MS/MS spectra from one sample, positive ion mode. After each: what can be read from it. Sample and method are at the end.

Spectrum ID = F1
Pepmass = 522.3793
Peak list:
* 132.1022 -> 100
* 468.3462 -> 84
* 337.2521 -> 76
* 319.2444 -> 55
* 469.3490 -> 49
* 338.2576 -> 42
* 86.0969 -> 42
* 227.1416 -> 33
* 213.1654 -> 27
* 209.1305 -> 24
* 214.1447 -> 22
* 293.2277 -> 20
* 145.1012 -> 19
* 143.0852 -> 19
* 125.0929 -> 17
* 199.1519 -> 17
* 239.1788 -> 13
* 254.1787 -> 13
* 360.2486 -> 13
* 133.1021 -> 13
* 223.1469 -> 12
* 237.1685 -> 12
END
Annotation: The ion is C30H52NO6+. This scan alone may not settle the call. tR 5.3 min.

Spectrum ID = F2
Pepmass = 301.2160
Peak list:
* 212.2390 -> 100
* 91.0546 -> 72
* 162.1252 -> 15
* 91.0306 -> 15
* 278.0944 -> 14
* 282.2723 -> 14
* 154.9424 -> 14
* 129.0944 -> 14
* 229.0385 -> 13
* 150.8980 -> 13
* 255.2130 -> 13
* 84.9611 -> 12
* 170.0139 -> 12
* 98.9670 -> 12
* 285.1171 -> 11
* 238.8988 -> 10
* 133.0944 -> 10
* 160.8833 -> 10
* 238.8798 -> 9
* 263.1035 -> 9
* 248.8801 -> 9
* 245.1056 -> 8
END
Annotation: Tentative composition C20H29O2+. Much of the strong signal is not assigned to this ion. tR 5.6 min.

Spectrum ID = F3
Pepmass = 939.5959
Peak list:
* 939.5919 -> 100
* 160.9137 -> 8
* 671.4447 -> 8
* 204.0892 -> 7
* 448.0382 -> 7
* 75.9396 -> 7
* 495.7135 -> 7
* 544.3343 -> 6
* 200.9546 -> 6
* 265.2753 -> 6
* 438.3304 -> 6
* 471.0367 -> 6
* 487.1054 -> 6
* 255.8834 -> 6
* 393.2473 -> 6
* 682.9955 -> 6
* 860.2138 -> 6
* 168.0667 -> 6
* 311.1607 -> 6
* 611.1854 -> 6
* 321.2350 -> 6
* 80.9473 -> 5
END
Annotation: Tentative composition C56H84NaO10+. Another ion of the same compound would help confirm this. tR 6.5 min.

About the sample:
Organism: Clostridium cadaveris
MS platform: maXis
Study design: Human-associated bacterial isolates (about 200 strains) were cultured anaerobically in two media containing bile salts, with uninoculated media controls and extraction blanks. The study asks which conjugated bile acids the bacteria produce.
Method: polar C18 reverse phase, positive ESI, maXis Q-ToF
Strain: Clostridium cadaveris CC88A
Medium: fecal culture medium with bile salts
Material: bacterial culture
Time: 72 h anaerobic incubation
Extract: methanol
Dataset: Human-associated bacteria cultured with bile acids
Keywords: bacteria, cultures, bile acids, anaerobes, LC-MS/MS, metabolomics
